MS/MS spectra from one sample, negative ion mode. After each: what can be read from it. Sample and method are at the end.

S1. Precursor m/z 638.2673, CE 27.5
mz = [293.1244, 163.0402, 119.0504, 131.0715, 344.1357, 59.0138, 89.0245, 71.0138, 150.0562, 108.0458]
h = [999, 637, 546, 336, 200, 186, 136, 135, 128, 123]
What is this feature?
Small ions: 131.0715 C6H11O3-, 108.0458 C6H6NO-, 89.0245 C3H5O3-, 71.0138 C3H3O2-, 59.0138 C2H3O2-.

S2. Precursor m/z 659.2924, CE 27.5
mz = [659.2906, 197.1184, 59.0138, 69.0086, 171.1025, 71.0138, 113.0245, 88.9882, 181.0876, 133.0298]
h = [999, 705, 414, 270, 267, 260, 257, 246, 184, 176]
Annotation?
Tentative composition C31H47O15-. Estimated probability 0.76.
Peaks:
- m/z 59.0138 C2H3O2-
- m/z 71.0138 C3H3O2-
- m/z 88.9882 C2HO4-
- m/z 113.0245 C5H5O3-
- m/z 133.0298 C8H5O2-
- m/z 171.1025 C9H15O3-
- m/z 181.0876 C10H13O3-
- m/z 197.1184 C11H17O3-
- m/z 659.2906 C31H47O15- (precursor)

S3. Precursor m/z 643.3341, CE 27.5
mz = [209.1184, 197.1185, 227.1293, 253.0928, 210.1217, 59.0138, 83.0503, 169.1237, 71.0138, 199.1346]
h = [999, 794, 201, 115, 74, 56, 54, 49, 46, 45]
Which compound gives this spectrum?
Ion C32H51O13-, likely [M-H]- of C32H52O13; structure open. Estimated probability 0.71.
Peaks:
- m/z 59.0138 C2H3O2-
- m/z 71.0138 C3H3O2-
- m/z 83.0503 C5H7O-
- m/z 169.1237 C10H17O2-
- m/z 197.1185 C11H17O3-
- m/z 199.1346 C11H19O3-
- m/z 209.1184 C12H17O3-
- m/z 227.1293 C12H19O4-
- m/z 253.0928 C9H17O8-

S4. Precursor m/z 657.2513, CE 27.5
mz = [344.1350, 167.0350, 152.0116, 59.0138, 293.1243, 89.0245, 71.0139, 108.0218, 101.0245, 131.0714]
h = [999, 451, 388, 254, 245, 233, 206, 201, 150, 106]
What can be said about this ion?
Ranked ion formulas (unconfirmed): C29H41N2O15- (95% of fragment height). Small ions: 131.0714 C6H11O3-, 101.0245 C4H5O3-, 89.0245 C3H5O3-, 71.0139 C3H3O2-, 59.0138 C2H3O2-. Often a marker: 89.0245 (lactate); isomers are possible.

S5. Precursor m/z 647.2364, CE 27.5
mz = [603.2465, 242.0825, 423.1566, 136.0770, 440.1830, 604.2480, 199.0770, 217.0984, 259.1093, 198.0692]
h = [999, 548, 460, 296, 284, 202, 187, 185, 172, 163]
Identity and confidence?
Ranked ion formulas (unconfirmed): C33H35N4O10- (87% of fragment height). Losses from the precursor: CO2 to 603.2465. Small ions: 136.0770 C8H10NO-.

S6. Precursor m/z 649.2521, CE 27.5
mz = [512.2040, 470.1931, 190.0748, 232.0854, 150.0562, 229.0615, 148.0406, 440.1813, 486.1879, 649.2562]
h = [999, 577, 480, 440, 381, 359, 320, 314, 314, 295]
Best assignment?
No annotation.

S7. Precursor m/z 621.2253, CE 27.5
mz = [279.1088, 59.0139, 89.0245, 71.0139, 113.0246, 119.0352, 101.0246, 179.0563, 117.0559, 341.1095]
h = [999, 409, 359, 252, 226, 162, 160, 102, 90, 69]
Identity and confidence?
Small ions: 119.0352 C4H7O4-, 117.0559 C5H9O3-, 113.0246 C5H5O3-, 101.0246 C4H5O3-, 89.0245 C3H5O3-, 71.0139 C3H3O2-, 59.0139 C2H3O2-. Often a marker: 113.0246 (hexuronic acid or hexose fragment), 89.0245 (lactate); isomers are possible.

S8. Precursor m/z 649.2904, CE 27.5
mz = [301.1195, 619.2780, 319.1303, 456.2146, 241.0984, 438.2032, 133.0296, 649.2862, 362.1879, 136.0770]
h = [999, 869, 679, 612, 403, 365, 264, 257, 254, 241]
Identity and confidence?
Small ions: 136.0770 C8H10NO-.

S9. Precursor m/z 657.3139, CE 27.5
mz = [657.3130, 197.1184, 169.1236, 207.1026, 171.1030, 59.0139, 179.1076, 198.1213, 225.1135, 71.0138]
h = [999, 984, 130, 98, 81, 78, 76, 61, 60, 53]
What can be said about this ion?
Ranked ion formulas (unconfirmed): C33H45N4O10- (90% of fragment height). Small ions: 171.1030 C9H15O3-, 169.1236 C10H17O2-, 71.0138 C3H3O2-, 59.0139 C2H3O2-.

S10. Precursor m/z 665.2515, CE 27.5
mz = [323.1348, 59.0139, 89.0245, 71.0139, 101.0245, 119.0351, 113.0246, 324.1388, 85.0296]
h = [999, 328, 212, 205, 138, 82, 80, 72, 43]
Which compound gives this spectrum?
Ranked ion formulas (unconfirmed): C25H45O20- (94% of fragment height). Assuming C25H45O20-: fragments: 323.1348 C13H23O9-, 119.0351 C4H7O4-, 113.0246 C5H5O3-, 101.0245 C4H5O3-, 89.0245 C3H5O3-, 85.0296 C4H5O2-, 71.0139 C3H3O2-, 59.0139 C2H3O2-.

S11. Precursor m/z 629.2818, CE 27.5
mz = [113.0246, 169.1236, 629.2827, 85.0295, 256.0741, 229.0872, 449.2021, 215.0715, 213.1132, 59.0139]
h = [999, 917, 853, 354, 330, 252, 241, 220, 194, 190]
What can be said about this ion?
Tentative composition C30H45O14-. Estimated probability 0.89.
Peaks:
- m/z 59.0139 C2H3O2-
- m/z 85.0295 C4H5O2-
- m/z 113.0246 C5H5O3-
- m/z 169.1236 C10H17O2-
- m/z 213.1132 C11H17O4-
- m/z 215.0715 C13H11O3-
- m/z 229.0872 C14H13O3-
- m/z 256.0741 C15H12O4-•
- m/z 629.2827 C30H45O14- (precursor)

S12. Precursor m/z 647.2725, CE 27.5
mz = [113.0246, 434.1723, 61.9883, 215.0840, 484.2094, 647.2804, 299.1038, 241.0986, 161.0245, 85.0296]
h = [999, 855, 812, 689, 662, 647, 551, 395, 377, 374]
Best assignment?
Small ions: 113.0246 C5H5O3-, 85.0296 C4H5O2-. Often a marker: 113.0246 (hexuronic acid or hexose fragment); isomers are possible.

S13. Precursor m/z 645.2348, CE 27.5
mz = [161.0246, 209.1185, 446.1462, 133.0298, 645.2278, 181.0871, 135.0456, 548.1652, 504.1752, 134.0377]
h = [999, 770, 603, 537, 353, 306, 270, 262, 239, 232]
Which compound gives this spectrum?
No confident match or formula.

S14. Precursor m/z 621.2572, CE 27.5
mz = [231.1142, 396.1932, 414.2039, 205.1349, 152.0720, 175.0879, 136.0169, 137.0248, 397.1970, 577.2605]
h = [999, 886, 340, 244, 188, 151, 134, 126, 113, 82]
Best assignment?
Ranked ion formulas (unconfirmed): C32H37N4O9- (96% of fragment height). Small ions: 152.0720 C8H10NO2-.

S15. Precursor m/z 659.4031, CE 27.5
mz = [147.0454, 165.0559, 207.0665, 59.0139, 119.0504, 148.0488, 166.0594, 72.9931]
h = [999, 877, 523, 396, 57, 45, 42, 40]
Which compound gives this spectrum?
Ranked ion formulas (unconfirmed): C35H55N4O8- (95% of fragment height). Small ions: 59.0139 C2H3O2-.

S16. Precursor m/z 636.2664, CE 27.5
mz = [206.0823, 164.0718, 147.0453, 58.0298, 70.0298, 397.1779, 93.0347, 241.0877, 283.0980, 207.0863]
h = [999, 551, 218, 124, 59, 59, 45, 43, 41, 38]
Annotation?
Small ions: 70.0298 C3H4NO-, 58.0298 C2H4NO-.

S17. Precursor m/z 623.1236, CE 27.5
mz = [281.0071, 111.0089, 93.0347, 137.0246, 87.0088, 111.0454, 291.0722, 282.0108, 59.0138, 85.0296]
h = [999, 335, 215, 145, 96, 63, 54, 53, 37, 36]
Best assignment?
Small ions: 111.0454 C6H7O2-, 111.0089 C5H3O3-, 93.0347 C6H5O-, 87.0088 C3H3O3-. Often a marker: 93.0347 (phenolate); isomers are possible.

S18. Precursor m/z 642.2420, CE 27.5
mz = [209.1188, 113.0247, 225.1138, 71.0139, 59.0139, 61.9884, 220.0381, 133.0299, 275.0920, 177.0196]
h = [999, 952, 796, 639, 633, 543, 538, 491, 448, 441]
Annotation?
Small ions: 113.0247 C5H5O3-, 71.0139 C3H3O2-, 59.0139 C2H3O2-. Often a marker: 113.0247 (hexuronic acid or hexose fragment); isomers are possible.

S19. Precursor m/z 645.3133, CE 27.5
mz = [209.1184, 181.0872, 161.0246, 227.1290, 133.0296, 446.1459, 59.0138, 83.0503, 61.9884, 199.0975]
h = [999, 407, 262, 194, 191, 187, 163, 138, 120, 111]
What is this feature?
Tentative composition C31H49O14-. Estimated probability 0.81.
Peaks:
- m/z 59.0138 C2H3O2-
- m/z 83.0503 C5H7O-
- m/z 133.0296 C8H5O2-
- m/z 161.0246 C9H5O3-
- m/z 181.0872 C10H13O3-
- m/z 199.0975 C10H15O4-
- m/z 209.1184 C12H17O3-
- m/z 227.1290 C12H19O4-

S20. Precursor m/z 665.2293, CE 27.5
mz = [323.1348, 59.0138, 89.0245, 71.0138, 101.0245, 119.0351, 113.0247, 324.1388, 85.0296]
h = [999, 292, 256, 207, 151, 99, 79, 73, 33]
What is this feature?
Ranked ion formulas (unconfirmed): C33H37N4O9S- (98% of fragment height). Small ions: 119.0351 C4H7O4-, 113.0247 C5H5O3-, 101.0245 C4H5O3-, 89.0245 C3H5O3-, 71.0138 C3H3O2-, 59.0138 C2H3O2-. Often a marker: 89.0245 (lactate); isomers are possible.

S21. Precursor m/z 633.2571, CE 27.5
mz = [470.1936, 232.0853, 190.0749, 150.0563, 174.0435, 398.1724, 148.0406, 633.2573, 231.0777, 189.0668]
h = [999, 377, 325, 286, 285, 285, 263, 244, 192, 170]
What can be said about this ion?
Ranked ion formulas (unconfirmed): C33H37N4O9- (93% of fragment height).

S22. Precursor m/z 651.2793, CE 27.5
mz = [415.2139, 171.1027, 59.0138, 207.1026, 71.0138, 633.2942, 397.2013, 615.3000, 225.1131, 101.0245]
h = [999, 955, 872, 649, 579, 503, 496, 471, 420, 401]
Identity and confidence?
Small ions: 101.0245 C4H5O3-, 71.0138 C3H3O2-, 59.0138 C2H3O2-.

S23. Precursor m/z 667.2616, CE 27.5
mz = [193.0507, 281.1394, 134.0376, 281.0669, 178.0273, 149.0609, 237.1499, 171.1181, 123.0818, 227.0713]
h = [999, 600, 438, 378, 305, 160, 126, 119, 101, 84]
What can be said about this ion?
Tentative composition C32H43O15-. Estimated probability 0.84.
Peaks:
- m/z 123.0818 C8H11O-
- m/z 134.0376 C8H6O2-•
- m/z 149.0609 C9H9O2-
- m/z 171.1181 C13H15-
- m/z 178.0273 C9H6O4-•
- m/z 193.0507 C10H9O4-
- m/z 227.0713 C14H11O3-
- m/z 237.1499 C14H21O3-
- m/z 281.0669 C13H13O7-
- m/z 281.1394 C15H21O5-

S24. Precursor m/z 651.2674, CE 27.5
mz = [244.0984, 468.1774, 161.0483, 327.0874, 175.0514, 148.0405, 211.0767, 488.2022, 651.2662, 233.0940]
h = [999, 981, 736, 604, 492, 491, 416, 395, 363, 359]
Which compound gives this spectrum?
Unassigned.

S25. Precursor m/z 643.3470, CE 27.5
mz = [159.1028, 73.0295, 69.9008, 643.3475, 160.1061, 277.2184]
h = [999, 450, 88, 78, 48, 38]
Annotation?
Small ions: 159.1028 C8H15O3-, 73.0295 C3H5O2-.

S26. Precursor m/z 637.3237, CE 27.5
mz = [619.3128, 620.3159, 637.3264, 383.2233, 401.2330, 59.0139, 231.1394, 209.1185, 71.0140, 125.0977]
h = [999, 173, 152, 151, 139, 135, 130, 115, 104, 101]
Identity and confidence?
Tentative composition C33H49O12-. Estimated probability 0.56.
Peaks:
- m/z 59.0139 C2H3O2-
- m/z 71.0140 C3H3O2-
- m/z 125.0977 C8H13O-
- m/z 209.1185 C12H17O3-
- m/z 231.1394 C15H19O2-
- m/z 383.2233 C24H31O4-
- m/z 619.3128 C33H47O11- (loss of H2O)
- m/z 637.3264 C33H49O12- (precursor)

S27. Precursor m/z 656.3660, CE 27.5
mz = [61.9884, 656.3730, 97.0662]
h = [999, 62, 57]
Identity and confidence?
Ranked ion formulas (unconfirmed): C33H54NO12- (79% of fragment height). Small ions: 97.0662 C6H9O-.

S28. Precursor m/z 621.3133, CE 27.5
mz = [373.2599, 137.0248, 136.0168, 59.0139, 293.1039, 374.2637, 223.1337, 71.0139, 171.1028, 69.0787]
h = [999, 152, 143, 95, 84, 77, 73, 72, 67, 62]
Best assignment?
Tentative composition C29H49O14-. Estimated probability 0.60.
Peaks:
- m/z 59.0139 C2H3O2-
- m/z 71.0139 C3H3O2-
- m/z 136.0168 C7H4O3-•
- m/z 137.0248 C7H5O3-
- m/z 171.1028 C9H15O3-
- m/z 223.1337 C13H19O3-
- m/z 293.1039 C15H17O6-
- m/z 373.2599 C20H37O6-

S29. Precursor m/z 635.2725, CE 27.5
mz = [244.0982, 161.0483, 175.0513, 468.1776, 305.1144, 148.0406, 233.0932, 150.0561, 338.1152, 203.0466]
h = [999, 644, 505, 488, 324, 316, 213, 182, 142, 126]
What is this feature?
Tentative composition C33H39N4O9-. Estimated probability 0.59.
Peaks:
- m/z 148.0406 C8H6NO2-
- m/z 150.0561 C8H8NO2-
- m/z 161.0483 C9H7NO2-•
- m/z 175.0513 C9H7N2O2-
- m/z 203.0466 C10H7N2O3-
- m/z 233.0932 C12H13N2O3-
- m/z 244.0982 C14H14NO3-
- m/z 305.1144 C15H17N2O5-
- m/z 338.1152 C18H16N3O4-
- m/z 468.1776 C24H26N3O7- (loss of C9H13NO2)

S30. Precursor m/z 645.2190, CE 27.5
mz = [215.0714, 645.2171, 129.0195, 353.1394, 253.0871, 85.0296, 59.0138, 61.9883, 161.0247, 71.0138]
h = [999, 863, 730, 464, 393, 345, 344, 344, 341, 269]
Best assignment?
Tentative composition C32H37O14-. Estimated probability 0.90.
Peaks:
- m/z 59.0138 C2H3O2-
- m/z 71.0138 C3H3O2-
- m/z 85.0296 C4H5O2-
- m/z 129.0195 C5H5O4-
- m/z 161.0247 C9H5O3-
- m/z 215.0714 C13H11O3-
- m/z 253.0871 C16H13O3-
- m/z 353.1394 C21H21O5-
- m/z 645.2171 C32H37O14- (precursor)

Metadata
Study organism: Lygodium japonicum
Instrument: Q Exactive
Project: Reference metabolome of Lygodium japonicum, several tissues, redundant spectra removed
